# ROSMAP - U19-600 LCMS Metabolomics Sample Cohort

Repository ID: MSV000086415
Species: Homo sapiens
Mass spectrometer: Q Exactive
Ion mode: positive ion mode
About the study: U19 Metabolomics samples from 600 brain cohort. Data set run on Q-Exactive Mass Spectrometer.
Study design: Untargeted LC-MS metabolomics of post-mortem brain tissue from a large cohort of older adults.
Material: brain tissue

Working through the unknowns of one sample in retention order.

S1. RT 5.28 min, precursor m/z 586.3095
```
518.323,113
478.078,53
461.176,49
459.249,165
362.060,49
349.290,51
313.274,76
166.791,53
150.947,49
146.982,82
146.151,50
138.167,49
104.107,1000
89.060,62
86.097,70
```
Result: By mass alone: 104.107 C5H14NO+, 89.060 C4H9O2+. Commonly read as 104.107 (choline), though other structures fit.

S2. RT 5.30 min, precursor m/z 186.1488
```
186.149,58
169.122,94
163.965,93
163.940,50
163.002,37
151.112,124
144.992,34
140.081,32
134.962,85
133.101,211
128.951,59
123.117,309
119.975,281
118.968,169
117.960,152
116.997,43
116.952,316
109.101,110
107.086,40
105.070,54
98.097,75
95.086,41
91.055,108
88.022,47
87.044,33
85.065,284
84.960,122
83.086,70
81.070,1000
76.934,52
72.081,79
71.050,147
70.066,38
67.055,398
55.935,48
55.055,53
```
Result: Likely formula C10H16O2 ([M+NH4]+, ion C10H20NO2+). Estimated probability 0.77.
Peaks:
- 55.055 = C4H7+
- 67.055 = C5H7+
- 71.050 = C4H7O+
- 81.070 = C6H9+
- 83.086 = C6H11+
- 85.065 = C5H9O+
- 91.055 = C7H7+ loss of C3H13NO2
- 95.086 = C7H11+ loss of C3H9NO2
- 105.070 = C8H9+ loss of C2H11NO2
- 109.101 = C8H13+ loss of C2H7NO2
- 123.117 = C9H15+ loss of CH5NO2
- 133.101 = C10H13+ loss of 2 H2O + NH3
- 151.112 = C10H15O+ loss of H2O + NH3
- 169.122 = C10H17O2+ loss of NH3
- 186.149 = C10H20NO2+ precursor

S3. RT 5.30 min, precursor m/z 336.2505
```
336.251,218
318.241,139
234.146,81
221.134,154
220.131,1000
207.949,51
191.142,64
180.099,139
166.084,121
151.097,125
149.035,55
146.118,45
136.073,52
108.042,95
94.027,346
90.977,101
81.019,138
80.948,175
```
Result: Likely formula C18H35NO3 ([M+Na]+, ion C18H35NNaO3+). This scan alone may not settle the call. Estimated probability 0.77.
Peaks:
- 94.027 = C3H5NNaO+
- 108.042 = C4H7NNaO+
- 136.073 = C6H11NNaO+
- 146.118 = C7H16NO2+
- 166.084 = C7H13NNaO2+
- 180.099 = C8H15NNaO2+
- 220.131 = C11H19NNaO2+
- 234.146 = C12H21NNaO2+
- 318.241 = C18H33NNaO2+ loss of H2O
- 336.251 = C18H35NNaO3+ precursor

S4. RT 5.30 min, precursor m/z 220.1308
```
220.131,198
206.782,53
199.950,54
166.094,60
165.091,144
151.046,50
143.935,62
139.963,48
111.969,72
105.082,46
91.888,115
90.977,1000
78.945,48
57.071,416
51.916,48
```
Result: Reads as inorganic or metal-containing ion. This scan alone may not settle the call. Estimated probability 0.78.

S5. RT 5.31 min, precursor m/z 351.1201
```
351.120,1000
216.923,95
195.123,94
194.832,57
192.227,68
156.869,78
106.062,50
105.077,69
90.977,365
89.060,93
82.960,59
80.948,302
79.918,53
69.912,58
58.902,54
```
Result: The ion is C19H20NaO5+. Another ion of the same compound would help confirm this.

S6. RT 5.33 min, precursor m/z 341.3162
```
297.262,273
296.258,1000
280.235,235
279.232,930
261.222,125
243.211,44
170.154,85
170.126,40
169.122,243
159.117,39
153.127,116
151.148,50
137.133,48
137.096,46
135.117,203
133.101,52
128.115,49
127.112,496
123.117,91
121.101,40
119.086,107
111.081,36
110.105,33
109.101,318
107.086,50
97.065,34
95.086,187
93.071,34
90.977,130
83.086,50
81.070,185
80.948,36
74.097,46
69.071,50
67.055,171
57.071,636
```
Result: Best ion formula, uncertain: C20H41N2O2+. Estimated probability 0.69.
Peaks:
- 57.071 = C4H9+
- 67.055 = C5H7+
- 69.071 = C5H9+
- 74.097 = C4H12N+
- 81.070 = C6H9+
- 83.086 = C6H11+
- 95.086 = C7H11+
- 107.086 = C8H11+
- 109.101 = C8H13+
- 119.086 = C9H11+
- 121.101 = C9H13+
- 123.117 = C9H15+
- 127.112 = C8H15O+
- 133.101 = C10H13+
- 135.117 = C10H15+
- 137.096 = C9H13O+
- 137.133 = C10H17+
- 151.148 = C11H19+
- 153.127 = C10H17O+
- 169.122 = C10H17O2+
- 170.154 = C10H20NO+
- 296.258 = C18H34NO2+ loss of C2H7N

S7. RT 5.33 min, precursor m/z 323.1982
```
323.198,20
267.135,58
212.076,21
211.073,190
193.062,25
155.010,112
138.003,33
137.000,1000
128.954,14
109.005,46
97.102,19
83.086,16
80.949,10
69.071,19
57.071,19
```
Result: [M+H]+ of C15H31O5P, probably butyl 3-dibutoxyphosphorylpropanoate, CCCCOC(=O)CCP(=O)(OCCCC)OCCCC. Class: Organic phosphonic acids and derivatives. Estimated probability 0.73.
Chance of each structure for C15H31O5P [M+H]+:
- butyl 3-dibutoxyphosphorylpropanoate, CCCCOC(=O)CCP(=O)(OCCCC)OCCCC, p=73%
- none of these, p=27%
Peaks:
- 109.005 = C2H6O3P+
- 137.000 = C3H6O4P+
- 155.010 = C3H8O5P+
- 211.073 = C7H16O5P+
- 267.135 = C11H24O5P+ loss of C4H8
- 323.198 = C15H32O5P+ precursor

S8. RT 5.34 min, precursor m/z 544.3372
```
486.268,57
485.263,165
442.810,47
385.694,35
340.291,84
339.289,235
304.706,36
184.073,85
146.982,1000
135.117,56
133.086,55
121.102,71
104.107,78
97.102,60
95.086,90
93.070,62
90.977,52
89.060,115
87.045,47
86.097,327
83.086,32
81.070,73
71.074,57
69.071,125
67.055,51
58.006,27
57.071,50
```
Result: Likely the lipid LPC 18:1 (C26H52NO7P, [M+Na]+). Estimated probability 0.89.
Peaks:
- 57.071 = C4H9+
- 67.055 = C5H7+
- 69.071 = C5H9+
- 81.070 = C6H9+
- 86.097 = C5H12N+
- 87.045 = C4H7O2+
- 93.070 = C7H9+
- 95.086 = C7H11+
- 97.102 = C7H13+
- 104.107 = C5H14NO+
- 121.102 = C9H13+
- 135.117 = C10H15+
- 146.982 = C2H5NaO4P+
